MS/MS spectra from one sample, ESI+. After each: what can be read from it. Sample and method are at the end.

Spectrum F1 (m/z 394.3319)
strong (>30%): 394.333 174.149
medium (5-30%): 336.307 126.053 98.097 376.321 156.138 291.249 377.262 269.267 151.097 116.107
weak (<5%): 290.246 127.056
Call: Ion formula probably C24H44NO3+. RT 9.4 min.

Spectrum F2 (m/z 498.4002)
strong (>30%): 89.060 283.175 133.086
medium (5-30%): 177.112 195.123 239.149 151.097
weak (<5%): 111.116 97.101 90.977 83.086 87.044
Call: Ion formula probably C25H56NO8+. RT 9.4 min.
Possible structures for C25H52O8 [M+NH4]+ (probability): OCCCCCCCCCCCCCOCCOCCOCCOCCOCCOCCO (in silico) (9%); CCCCCCCCCCCC(O)COCCOCCOCCOCCOCCOCCO (in silico) (3%); none of these (88%)
Peak formulas, by exact mass: m/z 89.060 C4H9O2+; m/z 97.101 C7H13+; m/z 111.116 C8H15+; m/z 133.086 C6H13O3+; m/z 151.097 C6H15O4+; m/z 177.112 C8H17O4+; m/z 195.123 C8H19O5+; m/z 239.149 C10H23O6+; m/z 283.175 C12H27O7+

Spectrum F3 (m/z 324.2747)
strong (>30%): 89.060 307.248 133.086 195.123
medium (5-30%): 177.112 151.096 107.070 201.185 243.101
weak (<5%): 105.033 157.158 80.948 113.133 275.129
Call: Likely CCCCCCCCOCCOCCOCCOCCO (C16H34O5, [M+NH4]+). Class: Organooxygen compounds. RT 9.4 min.
Possible structures for C16H34O5 [M+NH4]+ (probability): CCCCCCCCOCCOCCOCCOCCO (71%); none of these (29%)
Peak formulas, by exact mass: m/z 89.060 C4H9O2+ (piece *CCOCCO); m/z 107.070 C4H11O3+ (piece *OCCOCCO); m/z 133.086 C6H13O3+ (piece *CCOCCOCCO); m/z 151.096 C6H15O4+ (piece *OCCOCCOCCO); m/z 177.112 C8H17O4+ (piece *CCOCCOCCOCCO); m/z 195.123 C8H19O5+ (piece *OCCOCCOCCOCCO); m/z 307.248 C16H35O5+ loss of NH3

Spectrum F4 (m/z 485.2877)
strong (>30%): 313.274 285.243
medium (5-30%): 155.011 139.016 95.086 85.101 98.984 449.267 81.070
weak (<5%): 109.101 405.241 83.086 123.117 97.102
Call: Tentatively the lipid LPG 16:0 (C22H45O9P, [M+H]+). RT 9.5 min.
Peak formulas, by exact mass: m/z 81.070 C6H9+; m/z 85.101 C6H13+; m/z 95.086 C7H11+; m/z 98.984 H4O4P+; m/z 109.101 C8H13+; m/z 139.016 C3H8O4P+; m/z 155.011 C3H8O5P+; m/z 285.243 C17H33O3+; m/z 313.274 C19H37O3+; m/z 405.241 C20H38O6P+ loss of C2H8O3; m/z 449.267 C22H42O7P+ loss of 2 H2O

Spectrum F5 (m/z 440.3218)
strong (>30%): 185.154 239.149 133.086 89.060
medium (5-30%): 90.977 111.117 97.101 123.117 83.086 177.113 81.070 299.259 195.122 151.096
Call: Ion formula probably C21H46NO8+. The call may need more than this one scan. RT 9.6 min.
Possible structures for C21H42O8 [M+NH4]+ (probability): CCCCCCCCC(=O)OCCOCCOCCOCCOCCOCCO (28%); none of these (72%)
Peak formulas, by exact mass: m/z 81.070 C6H9+; m/z 83.086 C6H11+; m/z 89.060 C4H9O2+; m/z 97.101 C7H13+; m/z 111.117 C8H15+; m/z 123.117 C9H15+; m/z 133.086 C6H13O3+; m/z 151.096 C6H15O4+; m/z 177.113 C8H17O4+; m/z 185.154 C11H21O2+; m/z 239.149 C10H23O6+; m/z 299.259 C18H35O3+

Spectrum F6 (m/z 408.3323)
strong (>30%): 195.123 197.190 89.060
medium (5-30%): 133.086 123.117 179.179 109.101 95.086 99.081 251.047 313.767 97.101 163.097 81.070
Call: Likely formula C21H42O6 ([M+NH4]+, ion C21H46NO6+). RT 9.6 min.
Peak formulas, by exact mass: m/z 81.070 C6H9+; m/z 95.086 C7H11+; m/z 97.101 C7H13+; m/z 99.081 C6H11O+; m/z 109.101 C8H13+; m/z 123.117 C9H15+; m/z 163.097 C7H15O4+; m/z 179.179 C13H23+; m/z 195.123 C8H19O5+; m/z 197.190 C13H25O+

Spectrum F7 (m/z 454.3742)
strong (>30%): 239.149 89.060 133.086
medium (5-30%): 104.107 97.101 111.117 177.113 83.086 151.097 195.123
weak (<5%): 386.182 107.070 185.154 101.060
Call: [M+NH4]+ of C23H48O7; a weak lead is CCCCCCCCCCCOCCOCCOCCOCCOCCOCCO or something close to it. RT 9.6 min.
Peak formulas, by exact mass: m/z 83.086 C6H11+; m/z 89.060 C4H9O2+; m/z 97.101 C7H13+; m/z 111.117 C8H15+; m/z 133.086 C6H13O3+; m/z 151.097 C6H15O4+; m/z 177.113 C8H17O4+; m/z 195.123 C8H19O5+; m/z 239.149 C10H23O6+

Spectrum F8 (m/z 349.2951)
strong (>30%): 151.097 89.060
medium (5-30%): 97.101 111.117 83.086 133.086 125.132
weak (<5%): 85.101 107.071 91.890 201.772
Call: [M+H]+ of C19H40O5; a weak lead is 2-[2-[2-(2-undecoxyethoxy)ethoxy]ethoxy]ethanol, CCCCCCCCCCCOCCOCCOCCOCCO or something close to it. RT 9.6 min.
Peak formulas, by exact mass: m/z 83.086 C6H11+; m/z 85.101 C6H13+; m/z 97.101 C7H13+; m/z 111.117 C8H15+; m/z 125.132 C9H17+; m/z 151.097 C6H15O4+

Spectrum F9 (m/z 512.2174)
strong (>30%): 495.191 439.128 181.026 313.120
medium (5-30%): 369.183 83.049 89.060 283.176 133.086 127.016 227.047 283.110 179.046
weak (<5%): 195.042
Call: Tentative formulas, best first: C21H40NO9P2+ 0.80. Under C21H40NO9P2+: assigned ions: 495.191 C21H37O9P2+, 439.128 C17H29O9P2+, 369.183 C19H30O5P+, 313.120 C15H22O5P+, 283.110 C14H20O4P+, 227.047 C10H12O4P+, 195.042 C6H12O5P+, 181.026 C5H10O5P+, 179.046 C6H12O4P+, 133.086 C6H13O3+, 127.016 C2H8O4P+, 89.060 C4H9O2+, 83.049 C5H7O+. Mass differences fit NH3 to 495.191. RT 9.7 min.

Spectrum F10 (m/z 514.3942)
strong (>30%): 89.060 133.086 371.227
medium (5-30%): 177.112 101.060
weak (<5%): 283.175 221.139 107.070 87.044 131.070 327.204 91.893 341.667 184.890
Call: [M+NH4]+ of C25H52O9; best candidate, uncertain: CCCCCCCCCOCCOCCOCCOCCOCCOCCOCCOCCO. Class: Organooxygen compounds. RT 9.7 min.
Possible structures for C25H52O9 [M+NH4]+ (probability): CCCCCCCCCOCCOCCOCCOCCOCCOCCOCCOCCO (61%); none of these (39%)
Peak formulas, by exact mass: m/z 89.060 C4H9O2+; m/z 101.060 C5H9O2+; m/z 133.086 C6H13O3+; m/z 177.112 C8H17O4+; m/z 221.139 C10H21O5+; m/z 283.175 C12H27O7+; m/z 371.227 C16H35O9+

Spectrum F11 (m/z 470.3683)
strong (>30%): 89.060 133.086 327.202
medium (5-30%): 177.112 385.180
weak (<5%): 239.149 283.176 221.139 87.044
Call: [M+NH4]+ of C23H48O8; best candidate, uncertain: CCCCCCCCCOCCOCCOCCOCCOCCOCCOCCO. Class: Organooxygen compounds. RT 9.7 min.
Possible structures for C23H48O8 [M+NH4]+ (probability): CCCCCCCCCOCCOCCOCCOCCOCCOCCOCCO (59%); none of these (41%)
Peak formulas, by exact mass: m/z 89.060 C4H9O2+; m/z 133.086 C6H13O3+; m/z 177.112 C8H17O4+; m/z 239.149 C10H23O6+; m/z 283.176 C12H27O7+; m/z 327.202 C14H31O8+

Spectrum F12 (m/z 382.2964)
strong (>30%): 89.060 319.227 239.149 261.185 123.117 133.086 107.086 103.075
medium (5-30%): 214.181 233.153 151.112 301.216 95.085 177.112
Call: Low-mass fragments fit 151.112 C10H15O+, 133.086 C6H13O3+, 123.117 C9H15+, 107.086 C8H11+, 103.075 C5H11O2+, 95.085 C7H11+, 89.060 C4H9O2+. Commonly read as 133.086 (polyethylene glycol unit), 89.060 (polyethylene glycol unit), though other structures fit. RT 9.8 min.

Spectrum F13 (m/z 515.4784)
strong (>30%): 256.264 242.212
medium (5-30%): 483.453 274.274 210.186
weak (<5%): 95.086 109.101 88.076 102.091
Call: Ion formula probably C30H63N2O4+. RT 9.8 min.
Peak formulas, by exact mass: m/z 210.186 C13H24NO+; m/z 242.212 C14H28NO2+; m/z 256.264 C16H34NO+; m/z 274.274 C16H36NO2+; m/z 483.453 C29H59N2O3+ loss of CH4O

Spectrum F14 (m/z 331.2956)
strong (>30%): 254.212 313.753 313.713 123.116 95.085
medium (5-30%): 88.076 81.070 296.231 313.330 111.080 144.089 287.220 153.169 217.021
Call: Ion formula probably C18H39N2O3+. Another ion of the same compound would help confirm this. RT 9.9 min.
Peak formulas, by exact mass: m/z 81.070 C6H9+; m/z 88.076 C4H10NO+; m/z 95.085 C7H11+; m/z 111.080 C7H11O+; m/z 123.116 C9H15+; m/z 254.212 C15H28NO2+ loss of C3H11NO

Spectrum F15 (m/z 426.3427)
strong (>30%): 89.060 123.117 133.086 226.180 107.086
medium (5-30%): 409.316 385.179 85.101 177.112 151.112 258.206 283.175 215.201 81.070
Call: Composition C21H48NO7+; not identified further. Class: Organooxygen compounds. A better scan would help confirm this. RT 9.9 min.
Peak formulas, by exact mass: m/z 81.070 C6H9+; m/z 85.101 C6H13+; m/z 89.060 C4H9O2+; m/z 107.086 C8H11+; m/z 123.117 C9H15+; m/z 133.086 C6H13O3+; m/z 151.112 C10H15O+; m/z 177.112 C8H17O4+; m/z 215.201 C13H27O2+; m/z 226.180 C13H24NO2+; m/z 283.175 C12H27O7+; m/z 409.316 C21H45O7+ loss of NH3

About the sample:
Source given for the study: Ocean Environmental Samples
Acquired on: Q Exactive
Setting: ocean, CCE P2107 cruise
Method: Q Exactive
Dataset: 220420 CCEP2107JA EnvMetabOrbi
Keywords: Ocean
